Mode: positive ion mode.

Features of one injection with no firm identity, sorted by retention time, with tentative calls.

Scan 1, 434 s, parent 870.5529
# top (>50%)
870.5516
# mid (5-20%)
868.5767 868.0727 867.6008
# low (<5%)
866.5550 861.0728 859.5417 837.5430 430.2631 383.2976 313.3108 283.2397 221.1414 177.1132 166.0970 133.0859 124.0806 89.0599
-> By mass alone: 166.0970 C8H12N3O+, 133.0859 C6H13O3+, 89.0599 C4H9O2+. Often a marker: 133.0859 (polyethylene glycol unit), 89.0599 (polyethylene glycol unit); isomers are possible.

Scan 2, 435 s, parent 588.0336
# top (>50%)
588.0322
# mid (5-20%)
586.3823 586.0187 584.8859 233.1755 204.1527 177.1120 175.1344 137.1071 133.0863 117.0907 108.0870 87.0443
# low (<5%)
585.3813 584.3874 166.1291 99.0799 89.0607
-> By mass alone: 137.1071 C8H13N2+, 133.0863 C6H13O3+, 117.0907 C6H13O2+, 87.0443 C4H7O2+. Often a marker: 133.0863 (polyethylene glycol unit); isomers are possible.

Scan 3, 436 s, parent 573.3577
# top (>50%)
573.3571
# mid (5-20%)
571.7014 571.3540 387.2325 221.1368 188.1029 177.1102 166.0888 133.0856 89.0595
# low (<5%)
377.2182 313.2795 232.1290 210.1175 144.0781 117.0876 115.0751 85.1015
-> By mass alone: 133.0856 C6H13O3+, 115.0751 C6H11O2+, 89.0595 C4H9O2+, 85.1015 C6H13+. Often a marker: 133.0856 (polyethylene glycol unit), 89.0595 (polyethylene glycol unit); isomers are possible.

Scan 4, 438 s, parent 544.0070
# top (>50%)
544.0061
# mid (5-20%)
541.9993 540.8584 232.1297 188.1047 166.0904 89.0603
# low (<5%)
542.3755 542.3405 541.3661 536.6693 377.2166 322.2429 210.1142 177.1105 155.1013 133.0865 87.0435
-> By mass alone: 89.0603 C4H9O2+, 87.0435 C4H7O2+. Often a marker: 89.0603 (polyethylene glycol unit); isomers are possible.

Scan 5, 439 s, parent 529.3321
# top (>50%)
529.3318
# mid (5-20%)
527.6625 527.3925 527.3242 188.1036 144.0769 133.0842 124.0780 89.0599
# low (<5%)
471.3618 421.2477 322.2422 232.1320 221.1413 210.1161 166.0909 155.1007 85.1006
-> By mass alone: 89.0599 C4H9O2+, 85.1006 C6H13+. Often a marker: 89.0599 (polyethylene glycol unit); isomers are possible.

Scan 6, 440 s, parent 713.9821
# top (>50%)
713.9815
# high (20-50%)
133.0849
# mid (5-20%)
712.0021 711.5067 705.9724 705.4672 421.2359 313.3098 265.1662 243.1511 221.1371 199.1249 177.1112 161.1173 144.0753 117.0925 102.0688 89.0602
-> By mass alone: 161.1173 C8H17O3+, 89.0602 C4H9O2+. Often a marker: 89.0602 (polyethylene glycol unit); isomers are possible.

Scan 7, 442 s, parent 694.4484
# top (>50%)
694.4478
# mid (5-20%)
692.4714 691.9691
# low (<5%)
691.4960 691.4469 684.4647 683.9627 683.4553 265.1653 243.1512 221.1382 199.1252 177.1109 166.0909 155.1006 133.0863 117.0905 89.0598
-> By mass alone: 133.0863 C6H13O3+, 89.0598 C4H9O2+. Often a marker: 133.0863 (polyethylene glycol unit); isomers are possible.

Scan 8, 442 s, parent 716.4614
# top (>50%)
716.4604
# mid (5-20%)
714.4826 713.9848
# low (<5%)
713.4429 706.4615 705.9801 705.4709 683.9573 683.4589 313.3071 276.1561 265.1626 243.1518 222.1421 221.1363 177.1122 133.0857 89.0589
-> Ion formula probably C34H70NO12S+. A better scan would help confirm this.

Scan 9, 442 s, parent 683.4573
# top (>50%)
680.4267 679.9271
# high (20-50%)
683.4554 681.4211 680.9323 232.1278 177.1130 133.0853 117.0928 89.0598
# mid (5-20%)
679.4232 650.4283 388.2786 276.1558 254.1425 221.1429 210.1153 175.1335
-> By mass alone: 89.0598 C4H9O2+. Often a marker: 89.0598 (polyethylene glycol unit); isomers are possible.

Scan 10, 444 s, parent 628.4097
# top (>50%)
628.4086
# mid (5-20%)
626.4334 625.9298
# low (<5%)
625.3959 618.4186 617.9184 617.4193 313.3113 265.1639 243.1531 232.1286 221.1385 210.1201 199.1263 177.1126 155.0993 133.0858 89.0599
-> Ion formula probably C30H62NO10S+. A better scan would help confirm this.

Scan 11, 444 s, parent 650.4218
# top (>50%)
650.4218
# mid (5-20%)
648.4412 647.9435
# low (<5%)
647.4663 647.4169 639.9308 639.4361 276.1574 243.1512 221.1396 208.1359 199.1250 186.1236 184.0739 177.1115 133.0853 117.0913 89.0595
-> By mass alone: 117.0913 C6H13O2+, 89.0595 C4H9O2+. Often a marker: 89.0595 (polyethylene glycol unit); isomers are possible.

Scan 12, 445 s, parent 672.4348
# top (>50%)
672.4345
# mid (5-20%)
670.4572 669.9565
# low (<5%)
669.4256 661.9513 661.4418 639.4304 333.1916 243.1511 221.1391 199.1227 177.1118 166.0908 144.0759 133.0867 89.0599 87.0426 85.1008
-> By mass alone: 144.0759 C5H10N3O2+, 89.0599 C4H9O2+, 85.1008 C6H13+. Often a marker: 89.0599 (polyethylene glycol unit); isomers are possible.

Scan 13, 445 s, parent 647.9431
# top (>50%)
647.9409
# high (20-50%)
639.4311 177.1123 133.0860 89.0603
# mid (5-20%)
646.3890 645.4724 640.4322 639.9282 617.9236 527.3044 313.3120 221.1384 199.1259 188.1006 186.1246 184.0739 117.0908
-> By mass alone: 133.0860 C6H13O3+, 117.0908 C6H13O2+. Often a marker: 133.0860 (polyethylene glycol unit); isomers are possible.

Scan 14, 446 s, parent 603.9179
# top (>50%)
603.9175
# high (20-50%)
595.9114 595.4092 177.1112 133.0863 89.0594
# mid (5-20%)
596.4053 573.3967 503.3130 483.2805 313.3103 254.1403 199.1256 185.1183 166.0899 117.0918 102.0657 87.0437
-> By mass alone: 133.0863 C6H13O3+, 102.0657 C3H8N3O+, 89.0594 C4H9O2+, 87.0437 C4H7O2+. Often a marker: 133.0863 (polyethylene glycol unit), 89.0594 (polyethylene glycol unit); isomers are possible.

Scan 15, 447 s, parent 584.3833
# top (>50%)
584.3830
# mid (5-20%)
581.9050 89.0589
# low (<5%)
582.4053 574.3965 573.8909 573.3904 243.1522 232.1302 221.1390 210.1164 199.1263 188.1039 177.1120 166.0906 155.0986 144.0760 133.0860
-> By mass alone: 144.0760 C5H10N3O2+, 133.0860 C6H13O3+, 89.0589 C4H9O2+. Often a marker: 133.0860 (polyethylene glycol unit), 89.0589 (polyethylene glycol unit); isomers are possible.
